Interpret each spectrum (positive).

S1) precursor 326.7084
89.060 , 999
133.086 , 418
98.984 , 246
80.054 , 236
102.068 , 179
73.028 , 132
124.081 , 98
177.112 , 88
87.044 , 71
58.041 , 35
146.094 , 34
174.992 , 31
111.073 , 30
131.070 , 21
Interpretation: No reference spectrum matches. No confident formula. Fragments with one fitting formula: 89.060 C4H9O2+, 87.044 C4H7O2+, 73.028 C3H5O2+. It comes off at 762 s.

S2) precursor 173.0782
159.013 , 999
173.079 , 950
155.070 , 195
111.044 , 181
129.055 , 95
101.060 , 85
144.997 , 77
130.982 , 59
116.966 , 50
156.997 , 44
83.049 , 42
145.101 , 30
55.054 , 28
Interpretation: Tentative composition C6H14NaO4+. This spectrum alone may not be enough to confirm it. It comes off at 770 s.

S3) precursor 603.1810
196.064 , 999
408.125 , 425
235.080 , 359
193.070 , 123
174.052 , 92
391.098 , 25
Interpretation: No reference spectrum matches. Candidate ion formulas, none certain: C28H31N2O13+, score 0.08. It comes off at 766 s.

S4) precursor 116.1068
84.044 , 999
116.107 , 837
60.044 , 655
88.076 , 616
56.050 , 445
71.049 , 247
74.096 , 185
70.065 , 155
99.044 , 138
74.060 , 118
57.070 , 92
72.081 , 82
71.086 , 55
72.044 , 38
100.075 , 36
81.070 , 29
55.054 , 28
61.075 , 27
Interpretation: Ion formula C6H14NO+; adduct and structure open. Estimated probability 1.00. It comes off at 765 s.
Annotated peaks: 116.107: C6H14NO+ (precursor); 88.076: C4H10NO+ loss of C2H4; 74.096: C4H12N+ loss of C2H2O; 74.060: C3H8NO+ loss of C3H6; 72.081: C4H10N+ loss of C2H4O; 71.086: C5H11+ loss of CH3NO; 71.049: C4H7O+ loss of C2H7N; 70.065: C4H8N+ loss of C2H6O; 60.044: C2H6NO+ loss of C4H8; 57.070: C4H9+ loss of C2H5NO; 56.050: C3H6N+ loss of C3H8O

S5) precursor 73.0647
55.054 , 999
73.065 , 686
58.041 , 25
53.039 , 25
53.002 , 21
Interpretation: Ion C4H9O+, likely [M+H]+ of C4H8O; structure open. Class: Organooxygen compounds. Estimated probability 0.95. It comes off at 763 s.
Annotated peaks: 73.065: C4H9O+ (precursor); 55.054: C4H7+ loss of H2O
Ranked candidates for C4H8O [M+H]+: 0.47 Butanone, CCC(C)=O; 0.11 2-methylpropanal, CC(C)C=O; 0.42 none of these

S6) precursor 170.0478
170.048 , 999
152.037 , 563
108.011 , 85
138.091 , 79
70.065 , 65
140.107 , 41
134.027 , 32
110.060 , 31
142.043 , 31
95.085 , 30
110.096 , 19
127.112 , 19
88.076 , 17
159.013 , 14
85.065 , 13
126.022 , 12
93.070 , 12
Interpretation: Tentatively 2-(2-hydroxyethylamino)ethanesulfonic acid, O=S(=O)(O)CCNCCO (C4H11NO4S, [M+H]+). Class: Organic sulfonic acids and derivatives. This scan alone may not settle the call. Estimated probability 0.70. It comes off at 764 s.
Annotated peaks: 170.048: C4H12NO4S+ (precursor); 152.037: C4H10NO3S+ loss of H2O; 134.027: C4H8NO2S+ loss of 2 H2O; 108.011: C2H6NO2S+ loss of C2H6O2; 70.065: C4H8N+ loss of H4O4S
Ranked candidates for C4H11NO4S [M+H]+: 0.70 2-(2-hydroxyethylamino)ethanesulfonic acid, O=S(=O)(O)CCNCCO; 0.30 none of these

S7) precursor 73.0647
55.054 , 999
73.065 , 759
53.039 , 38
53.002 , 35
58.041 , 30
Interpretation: Ion C4H9O+, likely [M+H]+ of C4H8O; structure open. Class: Organooxygen compounds. Estimated probability 0.95. It comes off at 752 s.
Annotated peaks: 73.065: C4H9O+ (precursor); 55.054: C4H7+ loss of H2O
Ranked candidates for C4H8O [M+H]+: 0.47 Butanone, CCC(C)=O; 0.11 2-methylpropanal, CC(C)C=O; 0.42 none of these

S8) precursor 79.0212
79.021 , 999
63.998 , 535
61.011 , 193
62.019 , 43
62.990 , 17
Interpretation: [M+H]+ of C2H6OS: Dimethyl sulfoxide, C[S+](C)[O-]. Estimated probability 0.90. It comes off at 771 s.
Annotated peaks: 79.021: C2H7OS+ (precursor); 61.011: C2H5S+ loss of H2O
Ranked candidates for C2H6OS [M+H]+: 0.90 Dimethyl sulfoxide, C[S+](C)[O-]; 0.10 none of these

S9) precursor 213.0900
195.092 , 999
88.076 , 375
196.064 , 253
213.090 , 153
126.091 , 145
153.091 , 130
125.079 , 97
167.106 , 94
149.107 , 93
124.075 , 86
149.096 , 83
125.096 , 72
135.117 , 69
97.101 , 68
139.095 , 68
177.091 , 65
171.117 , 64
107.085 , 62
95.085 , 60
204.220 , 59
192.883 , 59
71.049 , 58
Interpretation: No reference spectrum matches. No confident formula. Mass differences fit NH3 to 196.064. Fragments with one fitting formula: 149.107 C9H13N2+, 135.117 C10H15+, 107.085 C8H11+, 95.085 C7H11+, 88.076 C4H10NO+. It comes off at 752 s.

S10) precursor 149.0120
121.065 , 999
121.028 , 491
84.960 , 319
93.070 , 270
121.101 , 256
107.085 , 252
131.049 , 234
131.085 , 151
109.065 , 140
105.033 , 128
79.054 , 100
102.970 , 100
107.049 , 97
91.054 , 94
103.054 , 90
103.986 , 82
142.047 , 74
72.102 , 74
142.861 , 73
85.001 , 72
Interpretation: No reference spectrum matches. No confident formula. Mass differences fit C2H6O to 102.970. It comes off at 751 s.

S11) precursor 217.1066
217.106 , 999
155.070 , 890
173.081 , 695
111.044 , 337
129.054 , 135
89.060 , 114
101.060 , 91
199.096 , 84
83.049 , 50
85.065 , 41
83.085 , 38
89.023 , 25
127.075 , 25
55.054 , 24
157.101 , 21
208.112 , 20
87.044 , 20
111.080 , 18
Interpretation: Tentatively Lactone G (AA-DEG), O=C1CCCCC(=O)OCCOCCO1 or a related isomer (C10H16O5, [M+H]+). Estimated probability 0.62. It comes off at 764 s.
Annotated peaks: 217.106: C10H17O5+ (precursor); 199.096: C10H15O4+ loss of H2O; 173.081: C8H13O4+ loss of C2H4O; 155.070: C8H11O3+ loss of C2H6O2; 129.054: C6H9O3+ loss of C4H8O2; 111.044: C6H7O2+; 101.060: C5H9O2+; 89.060: C4H9O2+; 85.065: C5H9O+; 83.085: C6H11+; 83.049: C5H7O+
Ranked candidates for C10H16O5 [M+H]+: 0.47 Lactone G (AA-DEG), O=C1CCCCC(=O)OCCOCCO1; 0.53 none of these

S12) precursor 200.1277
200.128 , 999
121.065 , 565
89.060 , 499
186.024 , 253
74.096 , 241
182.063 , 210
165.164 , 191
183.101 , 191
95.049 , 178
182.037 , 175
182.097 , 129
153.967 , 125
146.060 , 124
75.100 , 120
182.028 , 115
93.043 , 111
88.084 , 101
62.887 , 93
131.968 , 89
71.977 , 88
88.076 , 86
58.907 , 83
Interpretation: Ion formula C10H18NO3+; adduct and structure open. It comes off at 754 s.

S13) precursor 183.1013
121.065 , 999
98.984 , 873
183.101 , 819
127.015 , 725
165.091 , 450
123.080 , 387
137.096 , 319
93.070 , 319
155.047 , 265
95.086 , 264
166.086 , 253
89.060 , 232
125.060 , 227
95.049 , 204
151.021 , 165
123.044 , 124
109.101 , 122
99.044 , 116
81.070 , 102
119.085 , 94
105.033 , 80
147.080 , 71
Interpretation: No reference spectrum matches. No confident formula. Mass differences fit H2O to 165.091, CH2O2 to 137.096, C2H4O2 to 123.080, C2H2O3 to 109.101. Fragments with one fitting formula: 119.085 C9H11+, 109.101 C8H13+, 95.086 C7H11+, 93.070 C7H9+, 89.060 C4H9O2+, 81.070 C6H9+. It comes off at 757 s.

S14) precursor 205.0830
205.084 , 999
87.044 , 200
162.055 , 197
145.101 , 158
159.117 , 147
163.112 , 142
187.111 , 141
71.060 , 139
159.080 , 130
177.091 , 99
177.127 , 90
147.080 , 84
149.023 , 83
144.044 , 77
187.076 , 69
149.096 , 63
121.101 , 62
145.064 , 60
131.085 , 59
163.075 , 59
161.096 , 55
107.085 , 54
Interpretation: Ion formula C10H14NaO3+; adduct and structure open. Another ion of the same compound would help confirm this. It comes off at 757 s.

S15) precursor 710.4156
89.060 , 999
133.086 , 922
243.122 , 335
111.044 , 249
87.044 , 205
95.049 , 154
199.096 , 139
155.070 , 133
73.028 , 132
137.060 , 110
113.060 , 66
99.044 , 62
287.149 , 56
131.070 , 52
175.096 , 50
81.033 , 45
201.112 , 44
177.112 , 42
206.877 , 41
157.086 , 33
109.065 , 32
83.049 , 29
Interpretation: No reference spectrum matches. No confident formula. Fragments with one fitting formula: 89.060 C4H9O2+, 87.044 C4H7O2+, 73.028 C3H5O2+. It comes off at 756 s.

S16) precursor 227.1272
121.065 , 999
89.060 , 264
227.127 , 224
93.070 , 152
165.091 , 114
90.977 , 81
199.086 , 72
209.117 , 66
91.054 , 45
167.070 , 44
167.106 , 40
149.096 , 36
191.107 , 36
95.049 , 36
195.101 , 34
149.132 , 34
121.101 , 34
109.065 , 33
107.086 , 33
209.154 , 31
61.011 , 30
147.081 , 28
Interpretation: Ion C12H19O4+, likely [M+H]+ of C12H18O4; structure open. Estimated probability 0.78. It comes off at 770 s.
Annotated peaks: 227.127: C12H19O4+ (precursor); 209.117: C12H17O3+ loss of H2O; 167.070: C9H11O3+ loss of C3H8O; 165.091: C10H13O2+ loss of C2H6O2; 121.065: C8H9O+; 93.070: C7H9+; 91.054: C7H7+; 89.060: C4H9O2+
Ranked candidates for C12H18O4 [M+H]+: 0.42 2-[2-(2-phenoxyethoxy)ethoxy]ethanol, OCCOCCOCCOc1ccccc1; 0.58 none of these

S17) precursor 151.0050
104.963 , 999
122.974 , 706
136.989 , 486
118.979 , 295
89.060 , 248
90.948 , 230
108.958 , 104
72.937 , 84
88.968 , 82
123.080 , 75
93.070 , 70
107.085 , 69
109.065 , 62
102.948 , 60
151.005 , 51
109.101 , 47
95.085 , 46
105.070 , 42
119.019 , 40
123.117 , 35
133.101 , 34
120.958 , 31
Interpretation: Likely inorganic or metal-containing ion. Estimated probability 0.80. It comes off at 764 s.

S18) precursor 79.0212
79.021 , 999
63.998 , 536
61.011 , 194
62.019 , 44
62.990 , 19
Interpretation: [M+H]+ of C2H6OS: Dimethyl sulfoxide, C[S+](C)[O-]. Estimated probability 0.90. It comes off at 760 s.
Annotated peaks: 79.021: C2H7OS+ (precursor); 61.011: C2H5S+ loss of H2O
Ranked candidates for C2H6OS [M+H]+: 0.90 Dimethyl sulfoxide, C[S+](C)[O-]; 0.10 none of these

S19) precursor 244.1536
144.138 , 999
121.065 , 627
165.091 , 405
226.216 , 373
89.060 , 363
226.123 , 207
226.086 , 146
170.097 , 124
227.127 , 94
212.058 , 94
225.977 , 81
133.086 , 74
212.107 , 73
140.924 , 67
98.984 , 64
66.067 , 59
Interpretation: Tentative composition C12H22NO4+. Estimated probability 0.80. It comes off at 751 s.
Annotated peaks: 165.091: C10H13O2+ loss of C2H9NO2; 144.138: C8H18NO+; 133.086: C6H13O3+; 121.065: C8H9O+; 89.060: C4H9O2+

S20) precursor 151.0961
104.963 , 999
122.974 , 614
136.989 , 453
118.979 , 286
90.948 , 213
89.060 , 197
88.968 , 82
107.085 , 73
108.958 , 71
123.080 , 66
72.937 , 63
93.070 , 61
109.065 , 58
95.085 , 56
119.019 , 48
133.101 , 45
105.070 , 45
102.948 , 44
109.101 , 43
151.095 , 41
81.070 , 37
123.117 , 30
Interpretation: Ion C6H15O4+, likely [M+H]+ of C6H14O4; structure open. Some main peaks are unassigned, so the spectrum may be mixed. It comes off at 758 s.

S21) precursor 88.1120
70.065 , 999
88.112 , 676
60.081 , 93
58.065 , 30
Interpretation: Ion formula C5H14N+; adduct and structure open. It comes off at 771 s.

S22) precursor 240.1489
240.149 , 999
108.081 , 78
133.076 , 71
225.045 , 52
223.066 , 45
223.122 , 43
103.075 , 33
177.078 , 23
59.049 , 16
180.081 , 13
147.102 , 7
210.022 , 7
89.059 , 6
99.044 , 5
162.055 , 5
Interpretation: [M+H]+ of C15H17N3, probably Ditolylguanidine, Cc1ccccc1N=C(N)Nc1ccccc1C. Class: Benzene and substituted derivatives. Estimated probability 0.90. It comes off at 772 s.
Annotated peaks: 240.149: C15H18N3+ (precursor); 223.122: C15H15N2+ loss of NH3; 180.081: C13H10N+ loss of C2H8N2; 133.076: C8H9N2+ from *C(N)=Nc1ccccc1C; 108.081: C7H10N+ from *Nc1ccccc1C
Ranked candidates for C15H17N3 [M+H]+: 0.90 Ditolylguanidine, Cc1ccccc1N=C(N)Nc1ccccc1C; 0.03 1,2-bis(4-methylphenyl)guanidine, Cc1ccc(N=C(N)Nc2ccc(C)cc2)cc1; 0.07 none of these

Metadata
Acquired on: Q Exactive HF
Study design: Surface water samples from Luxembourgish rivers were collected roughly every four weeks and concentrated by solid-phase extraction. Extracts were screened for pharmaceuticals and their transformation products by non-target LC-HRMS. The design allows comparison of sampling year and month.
Material: river surface water
Method: LC-HRMS Q Exactive HF, positive mode
Setting: river, Luxembourg monitoring
Extract: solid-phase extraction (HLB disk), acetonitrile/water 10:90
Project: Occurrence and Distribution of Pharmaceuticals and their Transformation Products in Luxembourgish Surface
